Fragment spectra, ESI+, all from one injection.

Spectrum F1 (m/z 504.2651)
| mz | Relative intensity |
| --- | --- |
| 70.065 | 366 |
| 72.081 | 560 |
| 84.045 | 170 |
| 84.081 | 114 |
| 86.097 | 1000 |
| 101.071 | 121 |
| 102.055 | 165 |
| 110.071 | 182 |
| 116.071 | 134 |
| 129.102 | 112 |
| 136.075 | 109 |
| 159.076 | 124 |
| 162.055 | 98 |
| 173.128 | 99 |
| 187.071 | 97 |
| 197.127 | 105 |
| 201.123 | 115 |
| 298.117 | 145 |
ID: Best ion formula, uncertain: C21H38N5O9+. RT 1.6 min.
Fragment ions: 298.117 C13H18N2O6+• | 201.123 C9H17N2O3+ | 187.071 C7H11N2O4+ | 173.128 C8H17N2O2+ | 162.055 C9H8NO2+ | 159.076 C6H11N2O3+ | 136.075 C8H10NO+ | 129.102 C6H13N2O+ | 116.071 C5H10NO2+ | 110.071 C5H8N3+ | 102.055 C4H8NO2+ | 101.071 C4H9N2O+ | 86.097 C5H12N+ | 84.081 C5H10N+ | 84.045 C4H6NO+ | 72.081 C4H10N+ | 70.065 C4H8N+

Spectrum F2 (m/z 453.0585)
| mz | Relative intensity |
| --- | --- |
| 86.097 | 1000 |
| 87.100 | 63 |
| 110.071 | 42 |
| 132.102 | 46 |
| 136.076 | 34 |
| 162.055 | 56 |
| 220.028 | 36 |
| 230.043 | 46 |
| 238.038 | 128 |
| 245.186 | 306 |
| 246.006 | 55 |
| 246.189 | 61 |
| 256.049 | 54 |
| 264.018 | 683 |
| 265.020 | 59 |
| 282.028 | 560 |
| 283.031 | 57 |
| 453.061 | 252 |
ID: Small ions: 86.097 C5H12N+. Commonly read as 86.097 (leucine or isoleucine immonium), though other structures fit. Candidate ion formulas, none certain: C18H17N2O10S+, score 0.11. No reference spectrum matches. RT 1.6 min.

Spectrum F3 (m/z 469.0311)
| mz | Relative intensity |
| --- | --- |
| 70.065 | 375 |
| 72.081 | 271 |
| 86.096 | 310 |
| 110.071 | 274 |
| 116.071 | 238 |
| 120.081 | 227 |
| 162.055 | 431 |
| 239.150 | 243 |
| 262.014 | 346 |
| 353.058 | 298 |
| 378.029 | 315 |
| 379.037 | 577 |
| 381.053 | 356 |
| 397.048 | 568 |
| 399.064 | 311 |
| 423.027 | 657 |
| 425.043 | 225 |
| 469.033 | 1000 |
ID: Neutral losses: CH2O2 to 423.027. Small ions: 116.071 C5H10NO2+, 110.071 C5H8N3+, 86.096 C5H12N+, 72.081 C4H10N+, 70.065 C4H8N+. Commonly read as 110.071 (histidine immonium), 86.096 (leucine or isoleucine immonium), 70.065 (proline immonium), though other structures fit. Candidate ion formulas, none certain: C19H12F3N2O7S+, score 0.17. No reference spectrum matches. RT 1.6 min.

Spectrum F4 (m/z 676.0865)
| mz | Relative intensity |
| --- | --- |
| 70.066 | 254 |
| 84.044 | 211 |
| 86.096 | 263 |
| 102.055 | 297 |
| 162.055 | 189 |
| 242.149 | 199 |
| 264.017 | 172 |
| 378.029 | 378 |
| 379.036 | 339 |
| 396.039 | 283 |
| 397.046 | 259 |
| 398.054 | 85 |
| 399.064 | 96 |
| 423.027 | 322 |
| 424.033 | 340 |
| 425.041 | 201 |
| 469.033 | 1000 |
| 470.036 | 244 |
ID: Small ions: 102.055 C4H8NO2+, 86.096 C5H12N+, 84.044 C4H6NO+, 70.066 C4H8N+. Commonly read as 86.096 (leucine or isoleucine immonium), 84.044 (glutamate or glutamine fragment), 70.066 (proline immonium), though other structures fit. No formula scored well. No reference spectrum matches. RT 1.6 min.

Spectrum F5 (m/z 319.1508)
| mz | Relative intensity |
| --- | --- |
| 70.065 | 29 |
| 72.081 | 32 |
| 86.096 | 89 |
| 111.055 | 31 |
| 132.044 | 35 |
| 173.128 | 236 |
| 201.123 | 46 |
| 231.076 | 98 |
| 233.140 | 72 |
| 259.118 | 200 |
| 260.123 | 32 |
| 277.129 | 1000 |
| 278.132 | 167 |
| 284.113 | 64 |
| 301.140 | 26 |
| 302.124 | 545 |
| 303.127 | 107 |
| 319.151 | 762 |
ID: Best ion formula, uncertain: C14H19N6O3+. A better scan would help confirm this. RT 1.6 min.
Fragment ions: 319.151 C14H19N6O3+ precursor | 302.124 C14H16N5O3+ (loss of NH3) | 284.113 C14H14N5O2+ (loss of H2O + NH3) | 277.129 C13H17N4O3+ (loss of CH2N2) | 259.118 C13H15N4O2+ (loss of CH4N2O) | 233.140 C12H17N4O+ (loss of C2H2N2O2) | 231.076 C12H11N2O3+ (loss of C2H8N4) | 86.096 C5H12N+

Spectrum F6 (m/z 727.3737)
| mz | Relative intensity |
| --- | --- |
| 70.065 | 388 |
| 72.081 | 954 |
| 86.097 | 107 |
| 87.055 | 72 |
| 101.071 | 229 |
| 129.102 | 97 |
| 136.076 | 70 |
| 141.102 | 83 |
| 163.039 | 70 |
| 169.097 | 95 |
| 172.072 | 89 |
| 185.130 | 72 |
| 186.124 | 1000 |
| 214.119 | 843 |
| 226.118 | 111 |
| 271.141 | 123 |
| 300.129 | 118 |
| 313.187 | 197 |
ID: Best ion formula, uncertain: C30H51N10O11+. RT 1.6 min.
Fragment ions: 226.118 C10H16N3O3+ | 214.119 C9H16N3O3+ | 186.124 C8H16N3O2+ | 172.072 C6H10N3O3+ | 169.097 C8H13N2O2+ | 163.039 C9H7O3+ | 141.102 C7H13N2O+ | 136.076 C8H10NO+ | 129.102 C6H13N2O+ | 101.071 C4H9N2O+ | 87.055 C3H7N2O+ | 86.097 C5H12N+ | 72.081 C4H10N+ | 70.065 C4H8N+

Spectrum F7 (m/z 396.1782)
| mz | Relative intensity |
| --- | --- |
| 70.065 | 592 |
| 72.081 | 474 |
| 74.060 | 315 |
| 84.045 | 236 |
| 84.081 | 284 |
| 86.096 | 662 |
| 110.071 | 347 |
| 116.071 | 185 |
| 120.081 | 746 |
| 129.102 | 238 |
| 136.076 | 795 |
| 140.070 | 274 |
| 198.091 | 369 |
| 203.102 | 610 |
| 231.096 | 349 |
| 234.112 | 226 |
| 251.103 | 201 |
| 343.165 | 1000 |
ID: Best ion formula, uncertain: C18H26N3O7+. A better scan would help confirm this. RT 1.6 min.
Fragment ions: 251.103 C12H15N2O4+ | 234.112 C13H16NO3+ | 203.102 C8H15N2O4+ | 198.091 C13H12NO+ | 140.070 C7H10NO2+ | 136.076 C8H10NO+ | 129.102 C6H13N2O+ | 116.071 C5H10NO2+ | 110.071 C5H8N3+ | 86.096 C5H12N+ | 84.081 C5H10N+ | 84.045 C4H6NO+ | 74.060 C3H8NO+ | 72.081 C4H10N+ | 70.065 C4H8N+

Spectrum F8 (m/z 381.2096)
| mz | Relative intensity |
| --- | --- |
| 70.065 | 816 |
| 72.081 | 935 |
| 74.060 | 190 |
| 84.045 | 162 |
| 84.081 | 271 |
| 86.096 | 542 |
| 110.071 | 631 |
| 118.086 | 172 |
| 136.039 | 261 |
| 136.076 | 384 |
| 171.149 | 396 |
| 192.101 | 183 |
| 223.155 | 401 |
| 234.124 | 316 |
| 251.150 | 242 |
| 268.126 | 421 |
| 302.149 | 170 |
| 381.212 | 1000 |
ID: Likely formula C16H30N4O5 ([M+Na]+, ion C16H30N4NaO5+). This ion alone may not settle the call. RT 1.6 min.
Fragment ions: 381.212 C16H30N4NaO5+ precursor | 268.126 C10H19N3NaO4+ | 251.150 C12H19N4O2+ | 234.124 C14H18O3+• | 223.155 C11H19N4O+ | 192.101 C11H14NO2+ | 171.149 C9H19N2O+ | 136.076 C8H10NO+ | 136.039 C7H6NO2+ | 118.086 C5H12NO2+ | 110.071 C5H8N3+ | 86.096 C5H12N+ | 84.081 C5H10N+ | 84.045 C4H6NO+ | 74.060 C3H8NO+ | 72.081 C4H10N+ | 70.065 C4H8N+

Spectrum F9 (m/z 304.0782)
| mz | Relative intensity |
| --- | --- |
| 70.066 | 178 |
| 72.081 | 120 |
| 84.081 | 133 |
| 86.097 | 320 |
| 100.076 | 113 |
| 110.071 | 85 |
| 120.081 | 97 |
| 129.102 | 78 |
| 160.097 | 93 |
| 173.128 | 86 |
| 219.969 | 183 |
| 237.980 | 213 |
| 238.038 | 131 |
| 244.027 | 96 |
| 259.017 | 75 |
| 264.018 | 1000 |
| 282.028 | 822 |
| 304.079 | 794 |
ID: Small ions: 160.097 C7H14NO3+, 110.071 C5H8N3+, 86.097 C5H12N+, 84.081 C5H10N+, 72.081 C4H10N+, 70.066 C4H8N+. Commonly read as 86.097 (leucine or isoleucine immonium), 70.066 (proline immonium), though other structures fit. No formula scored well. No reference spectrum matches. RT 1.6 min.

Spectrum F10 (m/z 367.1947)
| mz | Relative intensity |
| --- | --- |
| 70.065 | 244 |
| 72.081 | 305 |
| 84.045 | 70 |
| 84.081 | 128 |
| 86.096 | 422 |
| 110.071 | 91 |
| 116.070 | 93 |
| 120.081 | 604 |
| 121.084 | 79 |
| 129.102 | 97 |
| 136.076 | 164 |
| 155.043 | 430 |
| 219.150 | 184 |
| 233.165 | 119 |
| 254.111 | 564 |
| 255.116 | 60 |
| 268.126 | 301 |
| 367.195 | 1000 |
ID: Likely formula C15H28N4O5 ([M+Na]+, ion C15H28N4NaO5+). RT 1.6 min.
Fragment ions: 367.195 C15H28N4NaO5+ precursor | 268.126 C10H19N3NaO4+ (loss of C5H9NO) | 254.111 C9H17N3NaO4+ | 233.165 C14H21N2O+ | 219.150 C13H19N2O+ | 155.043 C4H8N2NaO3+ | 136.076 C8H10NO+ | 129.102 C6H13N2O+ | 116.070 C5H10NO2+ | 110.071 C5H8N3+ | 86.096 C5H12N+ | 84.081 C5H10N+ | 84.045 C4H6NO+ | 72.081 C4H10N+ | 70.065 C4H8N+

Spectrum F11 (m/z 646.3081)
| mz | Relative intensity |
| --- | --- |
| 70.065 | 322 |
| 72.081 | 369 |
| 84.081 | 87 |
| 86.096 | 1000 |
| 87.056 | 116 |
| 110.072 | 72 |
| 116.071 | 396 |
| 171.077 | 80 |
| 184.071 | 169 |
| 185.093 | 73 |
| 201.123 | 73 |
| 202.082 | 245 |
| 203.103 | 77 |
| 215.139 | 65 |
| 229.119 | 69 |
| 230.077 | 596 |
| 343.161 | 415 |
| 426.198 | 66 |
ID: Likely formula C26H43N7O12 ([M+H]+, ion C26H44N7O12+). RT 1.7 min.
Fragment ions: 230.077 C8H12N3O5+ | 215.139 C10H19N2O3+ | 203.103 C8H15N2O4+ | 202.082 C7H12N3O4+ | 201.123 C9H17N2O3+ | 184.071 C7H10N3O3+ | 171.077 C7H11N2O3+ | 116.071 C5H10NO2+ | 110.072 C5H8N3+ | 87.056 C3H7N2O+ | 86.096 C5H12N+ | 84.081 C5H10N+ | 72.081 C4H10N+ | 70.065 C4H8N+

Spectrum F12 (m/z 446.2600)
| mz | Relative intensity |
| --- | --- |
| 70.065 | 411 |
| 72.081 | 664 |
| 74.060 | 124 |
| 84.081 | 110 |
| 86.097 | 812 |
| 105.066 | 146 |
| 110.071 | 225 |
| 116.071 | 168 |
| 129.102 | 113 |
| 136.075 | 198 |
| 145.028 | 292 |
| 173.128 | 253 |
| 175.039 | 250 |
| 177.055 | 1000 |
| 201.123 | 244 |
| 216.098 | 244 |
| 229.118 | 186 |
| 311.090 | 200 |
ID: Likely formula C19H35N5O7 ([M+H]+, ion C19H36N5O7+). A better scan would help confirm this. RT 1.7 min.
Fragment ions: 229.118 C10H17N2O4+ | 216.098 C8H14N3O4+ | 201.123 C9H17N2O3+ | 177.055 C10H9O3+ | 175.039 C10H7O3+ | 173.128 C8H17N2O2+ | 145.028 C9H5O2+ | 136.075 C8H10NO+ | 129.102 C6H13N2O+ | 116.071 C5H10NO2+ | 110.071 C5H8N3+ | 105.066 C3H9N2O2+ | 86.097 C5H12N+ | 84.081 C5H10N+ | 74.060 C3H8NO+ | 72.081 C4H10N+ | 70.065 C4H8N+

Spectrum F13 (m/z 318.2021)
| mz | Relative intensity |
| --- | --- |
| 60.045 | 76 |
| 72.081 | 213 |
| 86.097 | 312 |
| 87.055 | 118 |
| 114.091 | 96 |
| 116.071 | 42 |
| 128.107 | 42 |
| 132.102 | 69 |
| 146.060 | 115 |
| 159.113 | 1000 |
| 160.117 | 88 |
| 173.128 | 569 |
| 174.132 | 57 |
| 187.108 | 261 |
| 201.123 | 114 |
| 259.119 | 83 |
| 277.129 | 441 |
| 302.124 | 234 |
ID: [M+H]+ of C14H27N3O5; a weak lead is Ser-Val-Leu, CC(C)CC(NC(=O)C(NC(=O)C(N)CO)C(C)C)C(=O)O or something close to it. Likely class: Carboxylic acids and derivatives. RT 1.7 min.
Possible structures for C14H27N3O5 [M+H]+ (probability): Ser-Val-Ile, CCC(C)C(NC(=O)C(NC(=O)C(N)CO)C(C)C)C(=O)O (0.20) | Ser-Val-Leu, CC(C)CC(NC(=O)C(NC(=O)C(N)CO)C(C)C)C(=O)O (0.15) | Ser-Leu-Val, CC(C)CC(NC(=O)C(N)CO)C(=O)NC(C(=O)O)C(C)C (0.07) | not listed (0.58)
Fragment ions: 201.123 C9H17N2O3+ | 187.108 C8H15N2O3+ | 173.128 C8H17N2O2+ | 159.113 C7H15N2O2+ | 146.060 C9H8NO+ | 132.102 C6H14NO2+ | 128.107 C7H14NO+ | 116.071 C5H10NO2+ | 114.091 C6H12NO+ | 87.055 C3H7N2O+ | 86.097 C5H12N+ | 72.081 C4H10N+ | 60.045 C2H6NO+

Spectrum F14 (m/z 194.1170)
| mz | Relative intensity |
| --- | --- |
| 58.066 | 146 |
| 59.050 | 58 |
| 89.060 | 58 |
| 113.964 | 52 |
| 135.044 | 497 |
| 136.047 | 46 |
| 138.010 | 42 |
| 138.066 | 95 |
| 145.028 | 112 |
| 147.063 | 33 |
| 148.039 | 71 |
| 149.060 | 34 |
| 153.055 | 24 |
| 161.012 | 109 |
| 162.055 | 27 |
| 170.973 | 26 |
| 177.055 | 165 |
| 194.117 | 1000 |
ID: Best ion formula, uncertain: C11H16NO2+. RT 1.7 min.
Possible structures for C11H16NO2 [M]+ (probability): (4-carboxyphenyl)methyl-trimethylazanium, C[N+](C)(C)Cc1ccc(C(=O)O)cc1 (0.16) | not listed (0.84)
Fragment ions: 194.117 C11H16NO2+ precursor | 149.060 C9H9O2+ (loss of C2H7N) | 135.044 C8H7O2+ (loss of C3H9N) | 59.050 C3H7O+ | 58.066 C3H8N+

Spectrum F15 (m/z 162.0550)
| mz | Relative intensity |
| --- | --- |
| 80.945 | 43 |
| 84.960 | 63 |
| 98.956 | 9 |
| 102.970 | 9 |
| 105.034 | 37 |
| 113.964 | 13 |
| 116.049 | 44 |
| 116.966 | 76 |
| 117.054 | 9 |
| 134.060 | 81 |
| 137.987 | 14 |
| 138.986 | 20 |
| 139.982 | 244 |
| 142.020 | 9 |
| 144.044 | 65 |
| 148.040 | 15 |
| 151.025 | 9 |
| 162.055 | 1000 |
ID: Likely formula C9H7NO2 ([M+H]+, ion C9H8NO2+). RT 1.7 min.

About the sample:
Source: Mus musculus
Acquired on: Q Exactive
Preparation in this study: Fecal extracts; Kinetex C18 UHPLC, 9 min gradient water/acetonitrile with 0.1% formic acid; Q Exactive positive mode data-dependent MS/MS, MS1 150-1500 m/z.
Method: C18 UHPLC, Q Exactive, positive mode
Strain: C57BL/6N
Material: feces
Title: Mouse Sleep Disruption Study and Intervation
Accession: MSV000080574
